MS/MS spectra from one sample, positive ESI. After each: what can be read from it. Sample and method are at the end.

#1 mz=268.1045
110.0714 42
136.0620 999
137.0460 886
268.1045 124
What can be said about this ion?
[M+H]+ of C10H13N5O4, probably Adenosine, Nc1ncnc2c1ncn2C1OC(CO)C(O)C1O. Class: Purine nucleosides. It comes off at 20 s.
Peaks:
- 268.1045 precursor
- 137.0460 C5H5N4O+ (C5H9NO3 lost)
- 136.0620 C5H6N5+ protonated adenine
- 110.0714 C5H8N3+ (C5H6N2O4 lost)
Candidates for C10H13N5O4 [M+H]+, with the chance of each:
- Adenosine, Nc1ncnc2c1ncn2C1OC(CO)C(O)C1O, p=80%
- none of these, p=20%

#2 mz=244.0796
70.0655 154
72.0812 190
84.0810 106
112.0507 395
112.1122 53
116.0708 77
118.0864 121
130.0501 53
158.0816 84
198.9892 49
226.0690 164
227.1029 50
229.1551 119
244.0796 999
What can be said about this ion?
C8H15NNaO6+; most likely C8H15NO6 as [M+Na]+. No structure assigned. A better scan would help confirm this. It comes off at 17 s.
Peaks:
- 244.0796 precursor
- 226.0690 C8H13NNaO5+ (H2O lost)
- 158.0816 C7H12NO3+ (CH3NaO3 lost)
- 130.0501 C5H8NO3+ (C3H7NaO3 lost)
- 118.0864 C5H12NO2+ (C3H3NaO4 lost)
- 116.0708 C5H10NO2+ (C3H5NaO4 lost)
- 84.0810 C5H10N+ (C3H5NaO6 lost)
- 72.0812 C4H10N+ (C4H5NaO6 lost)
- 70.0655 C4H8N+ (C4H7NaO6 lost)
Candidates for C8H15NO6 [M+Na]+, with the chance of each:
- N-acetylglucosamine, CC(=O)NC1C(O)OC(CO)C(O)C1O, p=43%
- N-Acetyl-D-Mannosamine, CC(=O)NC(C=O)C(O)C(O)C(O)CO, p=7%
- CN(C=O)C1C(O)OC(CO)C(O)C1O, p=6%
- none of these, p=44%

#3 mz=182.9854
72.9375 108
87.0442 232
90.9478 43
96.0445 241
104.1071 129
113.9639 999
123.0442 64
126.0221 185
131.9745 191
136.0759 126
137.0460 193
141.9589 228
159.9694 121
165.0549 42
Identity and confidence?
Reads as inorganic or metal-containing ion. It comes off at 19 s.

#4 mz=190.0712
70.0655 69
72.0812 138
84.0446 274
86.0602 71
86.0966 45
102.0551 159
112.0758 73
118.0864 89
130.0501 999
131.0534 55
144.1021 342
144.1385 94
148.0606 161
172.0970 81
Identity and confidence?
[M+H]+ of C7H11NO5; best candidate, uncertain: N-acetyl-dl-glutamic acid, CC(=O)NC(CCC(=O)O)C(=O)O. Class: Carboxylic acids and derivatives. It comes off at 21 s.
Peaks:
- 148.0606 C5H10NO4+ (C2H2O lost)
- 130.0501 C5H8NO3+ (C2H4O2 lost)
- 118.0864 C5H12NO2+ (C2O3 lost)
- 112.0758 C6H10NO+ (CH2O4 lost)
- 102.0551 C4H8NO2+ (C3H4O3 lost)
- 86.0602 C4H8NO+ (C3H4O4 lost)
- 84.0446 C4H6NO+ (C3H6O4 lost)
- 72.0812 C4H10N+ (C3H2O5 lost)
- 70.0655 C4H8N+ (C3H4O5 lost)
Candidates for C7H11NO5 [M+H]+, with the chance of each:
- N-acetyl-dl-glutamic acid, CC(=O)NC(CCC(=O)O)C(=O)O, p=56%
- none of these, p=44%

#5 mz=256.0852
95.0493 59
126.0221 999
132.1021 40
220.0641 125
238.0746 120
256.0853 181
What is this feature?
[M+H]+ of C8H17NO6S; best candidate, uncertain: CC(C)(CO)C(O)C(=O)NCCS(=O)(=O)O. Class: Fatty Acyls. It comes off at 21 s.
Peaks:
- 256.0853 precursor
- 238.0746 C8H16NO5S+ (H2O lost)
- 220.0641 C8H14NO4S+ (2 H2O lost)
- 132.1021 C6H14NO2+ (C2H4O4S lost)
- 126.0221 C2H8NO3S+ (C6H10O3 lost)
- 95.0493 C6H7O+ (C2H11NO5S lost)
Candidates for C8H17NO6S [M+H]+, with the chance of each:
- CC(C)(CO)C(O)C(=O)NCCS(=O)(=O)O, p=56%
- none of these, p=44%

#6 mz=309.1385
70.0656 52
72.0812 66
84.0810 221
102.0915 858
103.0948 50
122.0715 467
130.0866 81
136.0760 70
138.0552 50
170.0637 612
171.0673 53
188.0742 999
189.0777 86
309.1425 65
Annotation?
Tentatively Cc1ncc(C[n+]2c(CCO)sc(CCO)c2C)c(N)n1 or a related isomer (C14H21N4O2S, [M]+). It comes off at 19 s.
Peaks:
- 188.0742 C8H14NO2S+ (C6H7N3 lost)
- 170.0637 C8H12NOS+ (C6H9N3O lost)
- 138.0552 C7H8NO2+ (C7H13N3S lost)
- 136.0760 C8H10NO+ (C6H11N3OS lost)
- 130.0866 C6H12NO2+ (C8H9N3S lost)
- 122.0715 C6H8N3+ (C8H13NO2S lost)
- 102.0915 C5H12NO+
- 84.0810 C5H10N+
- 72.0812 C4H10N+
- 70.0656 C4H8N+
Candidates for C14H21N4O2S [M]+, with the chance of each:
- Cc1ncc(C[n+]2c(CCO)sc(CCO)c2C)c(N)n1, p=40%
- Cc1ncc(C[n+]2c(C(C)O)sc(CCO)c2C)c(N)n1, p=6%
- none of these, p=54%

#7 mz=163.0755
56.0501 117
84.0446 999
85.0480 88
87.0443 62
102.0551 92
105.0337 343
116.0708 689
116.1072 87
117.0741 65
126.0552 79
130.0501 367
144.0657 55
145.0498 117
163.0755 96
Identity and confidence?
The ion is C10H11O2+. A better scan would help confirm this. Some main peaks are unassigned, so the spectrum may be mixed. It comes off at 18 s.

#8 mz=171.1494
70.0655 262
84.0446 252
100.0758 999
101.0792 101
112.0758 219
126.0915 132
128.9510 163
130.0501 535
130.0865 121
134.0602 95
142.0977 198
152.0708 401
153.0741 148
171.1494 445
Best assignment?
C9H19N2O+; most likely C9H18N2O as [M+H]+. No structure assigned. A better scan would help confirm this. It comes off at 20 s.
Peaks:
- 171.1494 precursor
- 126.0915 C7H12NO+ (C2H7N lost)
- 112.0758 C6H10NO+ (C3H9N lost)
- 100.0758 C5H10NO+ (C4H9N lost)
- 84.0446 C4H6NO+ (C5H13N lost)
- 70.0655 C4H8N+ (C5H11NO lost)

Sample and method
Organism: Mus musculus
Acquired on: Q Exactive
Sample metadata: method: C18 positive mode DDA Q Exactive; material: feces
Study: Maternal Infant Mouse Antibiotics
Tags: antibiotics, milk
